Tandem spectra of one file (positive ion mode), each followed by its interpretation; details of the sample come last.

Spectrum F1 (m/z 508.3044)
54.086 3
57.070 4
67.055 4 <C5H7+>
67.954 4
86.097 15 <C5H12N+>
88.039 100 <C3H6NO2+>
95.086 5 <C7H11+>
155.010 35 <C3H8O5P+>
163.015 4 <C5H8O4P+>
377.853 4
Annotation?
Ion formula probably C24H47NO8P+. Class: Glycerophospholipids. (p = 0.81). Observed at 7.3 min.

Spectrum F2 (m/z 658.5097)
57.070 1
73.065 1
87.044 7 <C4H7O2+>
89.060 100 <C4H9O2+>
90.063 2
107.070 1
131.070 3
133.086 61 <C6H13O3+>
134.089 1
175.097 1
177.112 16 <C8H17O4+>
221.138 2
283.175 1
459.280 6 <C20H43O11+ (C13H29N lost)>
Annotation?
C33H72NO11+; most likely C33H68O11 as [M+NH4]+. No structure assigned. (p = 0.78). Observed at 7.3 min.
Candidates for C33H68O11 [M+NH4]+, with the chance of each: C13-Alcohol-10-ethoxylate, CCCCCCCCCCCCCOCCOCCOCCOCCOCCOCCOCCOCCOCCOCCO: 23%; CCCCCCCCCCCC(C)OCCOCCOCCOCCOCCOCCOCCOCCOCCOCCO: 20%; CC(C)CCCCCCCCCCOCCOCCOCCOCCOCCOCCOCCOCCOCCOCCO: 5%; not listed: 52%

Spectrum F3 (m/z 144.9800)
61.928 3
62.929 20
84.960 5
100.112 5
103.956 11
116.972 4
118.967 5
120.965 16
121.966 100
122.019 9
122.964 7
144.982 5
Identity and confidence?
Reads as inorganic or metal-containing ion. (p = 0.80). Observed at 7.3 min.

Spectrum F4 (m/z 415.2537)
70.066 3
86.097 5
87.044 6 <C4H7O2+>
89.060 100 <C4H9O2+>
133.086 43 <C6H13O3+>
135.033 3
177.112 7 <C8H17O4+>
184.073 19 <C9H12O4+•>
273.713 4
280.150 3
Annotation?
[M+H]+ of C18H38O10; best candidate, uncertain: Nonaethylene glycol, OCCOCCOCCOCCOCCOCCOCCOCCOCCO. Class: Organooxygen compounds. (p = 0.67). Observed at 7.3 min.
Candidates for C18H38O10 [M+H]+, with the chance of each: Nonaethylene glycol, OCCOCCOCCOCCOCCOCCOCCOCCOCCO: 67%; not listed: 33%

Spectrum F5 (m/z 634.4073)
52.924 5
65.958 7
67.055 10 <C5H7+>
109.101 22 <C8H13+>
184.074 100 <C5H15NO4P+>
269.722 7
287.177 8 <C15H28O3P+>
493.392 23
Best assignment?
Ion formula probably C32H61NO9P+. Class: Glycerophospholipids. (p = 0.74). Observed at 7.4 min.

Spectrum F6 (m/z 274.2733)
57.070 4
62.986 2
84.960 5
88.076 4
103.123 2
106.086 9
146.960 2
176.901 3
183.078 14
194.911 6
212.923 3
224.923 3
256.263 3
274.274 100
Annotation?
Ion formula probably C16H36NO2+. This scan alone may not settle the call. Observed at 7.4 min.

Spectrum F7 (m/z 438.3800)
57.070 3
71.049 3
85.101 2
89.060 100
90.063 2
131.864 2
133.086 62
151.097 2
177.112 8
184.074 3
239.149 51 <C10H23O6+ (C13H29N lost)>
240.152 3
259.858 2
434.020 2
Annotation?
C23H52NO6+; most likely C23H48O6 as [M+NH4]+. No structure assigned. Class: Organooxygen compounds. (p = 0.90). Observed at 7.4 min.
Candidates for C23H48O6 [M+NH4]+, with the chance of each: 2-[2-[2-[2-(2-tridecoxyethoxy)ethoxy]ethoxy]ethoxy]ethanol, CCCCCCCCCCCCCOCCOCCOCCOCCOCCO: 13%; CCCCCCCCCCCC(C)OCCOCCOCCOCCOCCO (in silico): 8%; CCCCCCCC(CCCCC)OCCOCCOCCOCCOCCO: 3%; not listed: 76%

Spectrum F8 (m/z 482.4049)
57.070 1
71.086 1
87.044 2
89.060 100
90.063 2
107.070 2
133.086 61
134.089 2
151.096 1
177.112 18
195.123 4
239.149 3
283.175 43 <C12H27O7+ (C13H29N lost)>
284.178 3
Best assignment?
C25H56NO7+; most likely C25H52O7 as [M+NH4]+. No structure assigned. Class: Organooxygen compounds. (p = 0.89). Observed at 7.4 min.
Candidates for C25H52O7 [M+NH4]+, with the chance of each: CCCCCCCCCCCCCOCCOCCOCCOCCOCCOCCO: 27%; CCCCCCCCCCCC(C)OCCOCCOCCOCCOCCOCCO (in silico): 8%; not listed: 65%

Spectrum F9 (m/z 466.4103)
71.086 1
89.060 100
90.063 3
133.086 63
134.089 3
151.097 5 <C6H15O4+>
177.112 11
184.073 2
195.123 5 <C8H19O5+>
239.149 71 <C10H23O6+>
240.153 6
283.175 5
298.689 1
466.411 4 <C25H56NO6+ precursor>
What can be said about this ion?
C25H56NO6+; most likely C25H52O6 as [M+NH4]+. No structure assigned. (p = 0.89). Observed at 7.4 min.
Candidates for C25H52O6 [M+NH4]+, with the chance of each: CCCCCCCCCCCCCCCOCCOCCOCCOCCOCCO: 29%; CCCCCCCCCCCCCC(C)OCCOCCOCCOCCOCCO (in silico): 6%; not listed: 65%

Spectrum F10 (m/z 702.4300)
71.086 2
86.097 16 <C5H12N+>
89.060 2
97.101 2
104.107 4
125.000 3
133.953 2
184.073 100 <C5H15NO4P+>
266.284 2
339.290 10 <C21H39O3+>
354.214 2
397.314 2
489.786 2
588.048 2
What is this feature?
Tentatively the lipid PS 30:3 (C36H64NO10P, [M+H]+). (p = 0.52). Observed at 7.4 min.

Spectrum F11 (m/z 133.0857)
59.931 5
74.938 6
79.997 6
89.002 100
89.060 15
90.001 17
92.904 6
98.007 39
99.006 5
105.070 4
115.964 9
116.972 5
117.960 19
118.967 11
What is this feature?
The ion is C6H13O3+. May be an in-source fragment. Much of the strong signal is not assigned to this ion. Observed at 7.4 min.

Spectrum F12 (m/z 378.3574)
62.895 1
71.086 1
89.060 100
90.063 8
107.070 7 <C4H11O3+>
133.086 32
134.089 6
151.097 66 <C6H15O4+>
152.100 3
177.112 4
195.123 32
196.126 6
262.879 1
Annotation?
Ion formula probably C21H48NO4+. (p = 0.62). Observed at 7.4 min.
Candidates for C21H44O4 [M+NH4]+, with the chance of each: 2-[2-(2-pentadecoxyethoxy)ethoxy]ethanol, CCCCCCCCCCCCCCCOCCOCCOCCO: 47%; not listed: 53%

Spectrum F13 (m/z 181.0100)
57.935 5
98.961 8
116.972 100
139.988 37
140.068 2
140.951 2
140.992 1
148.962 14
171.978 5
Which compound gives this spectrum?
Reads as inorganic or metal-containing ion. (p = 0.80). Observed at 7.4 min.

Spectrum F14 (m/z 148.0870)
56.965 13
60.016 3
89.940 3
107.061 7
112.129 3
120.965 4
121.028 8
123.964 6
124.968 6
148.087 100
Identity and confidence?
Ion formula probably C8H10N3+. Observed at 7.4 min.

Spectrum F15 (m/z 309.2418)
67.055 16 <C5H7+>
71.086 58 <C5H11+>
79.054 17 <C6H7+>
81.070 30 <C6H9+>
93.070 35 <C7H9+>
95.086 24 <C7H11+>
99.080 48 <C6H11O+>
107.086 24 <C8H11+>
121.101 31 <C9H13+ (C10H20O3 lost)>
135.117 40 <C10H15+ (C9H18O3 lost)>
151.112 20 <C10H15O+ (C9H18O2 lost)>
161.133 13 <C12H17+ (C7H16O3 lost)>
179.143 100 <C12H19O+ (C7H14O2 lost)>
277.216 47 <C18H29O2+ (CH4O lost)>
Annotation?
Tentatively the lipid FA 18:3;O methyl ester (C19H32O3, [M+H]+). (p = 0.65). Observed at 7.5 min.

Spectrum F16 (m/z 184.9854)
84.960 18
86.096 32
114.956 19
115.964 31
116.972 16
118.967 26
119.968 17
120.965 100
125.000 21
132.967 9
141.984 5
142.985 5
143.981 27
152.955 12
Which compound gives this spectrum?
Reads as inorganic or metal-containing ion. (p = 0.80). Observed at 7.5 min.

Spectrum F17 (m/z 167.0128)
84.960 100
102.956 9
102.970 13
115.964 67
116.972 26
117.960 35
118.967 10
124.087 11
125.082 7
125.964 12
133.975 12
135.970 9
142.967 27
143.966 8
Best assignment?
Reads as inorganic or metal-containing ion. (p = 0.80). Observed at 7.5 min.

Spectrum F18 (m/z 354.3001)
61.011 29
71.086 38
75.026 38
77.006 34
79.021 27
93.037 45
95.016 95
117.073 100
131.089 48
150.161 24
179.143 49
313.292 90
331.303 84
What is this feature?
Ion formula probably C21H40NO3+. This scan alone may not settle the call. Much of the strong signal is not assigned to this ion. Observed at 7.5 min.

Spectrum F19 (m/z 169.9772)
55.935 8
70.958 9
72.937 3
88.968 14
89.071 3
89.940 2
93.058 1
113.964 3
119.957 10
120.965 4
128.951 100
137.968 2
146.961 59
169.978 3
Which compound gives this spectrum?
Reads as inorganic or metal-containing ion. (p = 0.80). Observed at 7.5 min.

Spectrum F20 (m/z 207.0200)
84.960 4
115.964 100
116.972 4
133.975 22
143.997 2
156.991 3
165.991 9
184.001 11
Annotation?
Reads as inorganic or metal-containing ion. This scan alone may not settle the call. (p = 0.78). Observed at 7.5 min.

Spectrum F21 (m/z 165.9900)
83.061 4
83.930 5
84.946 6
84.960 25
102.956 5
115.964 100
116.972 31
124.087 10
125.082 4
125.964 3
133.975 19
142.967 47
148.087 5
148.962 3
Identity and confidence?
Reads as inorganic or metal-containing ion. (p = 0.80). Observed at 7.5 min.

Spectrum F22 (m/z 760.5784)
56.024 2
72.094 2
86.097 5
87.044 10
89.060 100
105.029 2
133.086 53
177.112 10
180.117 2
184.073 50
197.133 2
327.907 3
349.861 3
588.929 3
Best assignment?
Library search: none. No confident formula. By mass alone: 133.086 C6H13O3+, 89.060 C4H9O2+, 87.044 C4H7O2+, 86.097 C5H12N+. Observed at 7.6 min.

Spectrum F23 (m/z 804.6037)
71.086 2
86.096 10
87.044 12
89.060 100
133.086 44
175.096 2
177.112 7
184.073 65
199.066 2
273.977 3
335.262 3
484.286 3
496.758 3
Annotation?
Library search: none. No confident formula. By mass alone: 133.086 C6H13O3+, 89.060 C4H9O2+, 87.044 C4H7O2+, 86.096 C5H12N+. Observed at 7.6 min.

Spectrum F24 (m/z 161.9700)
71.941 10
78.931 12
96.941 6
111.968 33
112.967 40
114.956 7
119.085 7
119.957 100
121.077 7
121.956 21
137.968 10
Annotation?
Reads as inorganic or metal-containing ion. (p = 0.80). Observed at 7.6 min.

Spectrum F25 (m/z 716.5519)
73.065 1
87.044 9 <C4H7O2+>
89.060 100 <C4H9O2+>
90.063 1
131.070 3
133.086 60 <C6H13O3+>
134.089 1
175.096 1
177.112 16 <C8H17O4+>
184.073 5
221.138 2
503.306 3
Best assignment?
C36H78NO12+; most likely C36H74O12 as [M+NH4]+. No structure assigned. Class: Organooxygen compounds. (p = 0.76). Observed at 7.6 min.
Candidates for C36H74O12 [M+NH4]+, with the chance of each: CCCCCCCCCCCCCCOCCOCCOCCOCCOCCOCCOCCOCCOCCOCCOCCO: 46%; not listed: 54%

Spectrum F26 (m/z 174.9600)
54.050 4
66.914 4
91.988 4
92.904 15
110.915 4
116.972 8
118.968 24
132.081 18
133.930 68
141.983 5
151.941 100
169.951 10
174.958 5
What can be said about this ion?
Reads as inorganic or metal-containing ion. (p = 0.80). Observed at 7.6 min.

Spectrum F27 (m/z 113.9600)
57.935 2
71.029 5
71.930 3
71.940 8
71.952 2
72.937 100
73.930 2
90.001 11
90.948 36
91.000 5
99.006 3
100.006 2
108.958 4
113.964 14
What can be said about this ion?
Reads as inorganic or metal-containing ion. (p = 0.80). Observed at 7.6 min.

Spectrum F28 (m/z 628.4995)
73.065 1
87.044 6 <C4H7O2+>
89.060 100 <C4H9O2+>
91.075 1
131.071 2
133.086 60 <C6H13O3+>
134.090 1
177.112 15 <C8H17O4+>
221.138 1
415.255 8 <C18H39O10+>
What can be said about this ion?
Tentatively CCCCCCCCCCCCCCOCCOCCOCCOCCOCCOCCOCCOCCOCCO or a related isomer (C32H66O10, [M+NH4]+). Class: Organooxygen compounds. (p = 0.66). Observed at 7.7 min.
Candidates for C32H66O10 [M+NH4]+, with the chance of each: CCCCCCCCCCCCCCOCCOCCOCCOCCOCCOCCOCCOCCOCCO: 66%; not listed: 34%

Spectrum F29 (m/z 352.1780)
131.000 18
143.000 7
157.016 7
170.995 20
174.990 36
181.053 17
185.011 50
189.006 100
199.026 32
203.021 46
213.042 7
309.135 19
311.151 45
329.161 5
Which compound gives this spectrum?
Reads as metal adduct ion. (p = 0.76). Observed at 7.7 min.

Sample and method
Sample origin: Mus musculus
Mass spectrometer: Q Exactive
Preparation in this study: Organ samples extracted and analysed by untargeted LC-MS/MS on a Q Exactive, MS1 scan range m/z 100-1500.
Material: heart
Sex: female
Dataset: ABX 3D Mouse Plates 22-28
